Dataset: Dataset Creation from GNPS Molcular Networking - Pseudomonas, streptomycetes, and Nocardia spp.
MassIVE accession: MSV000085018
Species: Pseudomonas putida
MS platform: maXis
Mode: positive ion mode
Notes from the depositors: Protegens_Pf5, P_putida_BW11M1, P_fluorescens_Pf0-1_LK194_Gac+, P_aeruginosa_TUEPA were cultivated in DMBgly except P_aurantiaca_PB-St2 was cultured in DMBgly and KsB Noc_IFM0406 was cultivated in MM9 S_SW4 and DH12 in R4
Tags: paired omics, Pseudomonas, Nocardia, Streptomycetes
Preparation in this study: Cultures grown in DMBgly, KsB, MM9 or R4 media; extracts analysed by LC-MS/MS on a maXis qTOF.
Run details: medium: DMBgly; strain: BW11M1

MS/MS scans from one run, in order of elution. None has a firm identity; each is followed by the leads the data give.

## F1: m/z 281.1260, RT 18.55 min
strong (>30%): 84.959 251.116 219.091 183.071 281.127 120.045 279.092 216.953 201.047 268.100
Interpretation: Losses from the precursor: CH2O to 251.116.

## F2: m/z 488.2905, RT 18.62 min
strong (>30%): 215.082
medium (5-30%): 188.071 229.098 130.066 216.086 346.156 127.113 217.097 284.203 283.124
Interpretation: Small ions: 130.066 C9H8N+, 127.113 C8H15O+.

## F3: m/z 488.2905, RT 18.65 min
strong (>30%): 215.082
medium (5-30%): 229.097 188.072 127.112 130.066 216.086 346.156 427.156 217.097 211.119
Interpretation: Small ions: 130.066 C9H8N+, 127.112 C8H15O+.

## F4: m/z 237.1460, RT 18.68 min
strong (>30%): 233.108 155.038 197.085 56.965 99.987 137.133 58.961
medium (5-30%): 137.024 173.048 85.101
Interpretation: Small ions: 137.133 C10H17+, 85.101 C6H13+.

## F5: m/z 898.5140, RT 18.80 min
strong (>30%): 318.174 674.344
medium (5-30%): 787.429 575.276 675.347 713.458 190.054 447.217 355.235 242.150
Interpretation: No confident match or formula.

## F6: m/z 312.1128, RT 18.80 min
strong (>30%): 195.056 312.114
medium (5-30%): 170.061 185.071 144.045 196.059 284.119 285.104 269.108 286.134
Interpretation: Likely formula C20H13N3O ([M+H]+, ion C20H14N3O+).
Peak assignments: 312.114 C20H14N3O+ precursor | 285.104 C19H13N2O+ (loss of HCN) | 284.119 C19H14N3+ (loss of CO) | 269.108 C19H13N2+ (loss of HNCO) | 195.056 C12H7N2O+ (loss of C8H7N) | 185.071 C11H9N2O+ (loss of C9H5N) | 170.061 C11H8NO+ (loss of C9H6N2) | 144.045 C9H6NO+ (loss of C11H8N2)

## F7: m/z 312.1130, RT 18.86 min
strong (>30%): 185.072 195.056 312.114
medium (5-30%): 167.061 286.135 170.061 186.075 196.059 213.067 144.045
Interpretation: Likely formula C20H13N3O ([M+H]+, ion C20H14N3O+).
Peak assignments: 312.114 C20H14N3O+ precursor | 195.056 C12H7N2O+ (loss of C8H7N) | 185.072 C11H9N2O+ (loss of C9H5N) | 170.061 C11H8NO+ (loss of C9H6N2) | 167.061 C11H7N2+ (loss of C9H7NO) | 144.045 C9H6NO+ (loss of C11H8N2)

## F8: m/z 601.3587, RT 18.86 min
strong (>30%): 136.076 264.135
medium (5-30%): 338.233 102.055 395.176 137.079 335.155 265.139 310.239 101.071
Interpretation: Tentative composition C32H49N4O7+.
Peak assignments: 338.233 C19H32NO4+ | 310.239 C18H32NO3+ | 264.135 C13H18N3O3+ | 136.076 C8H10NO+ | 102.055 C4H8NO2+ | 101.071 C4H9N2O+
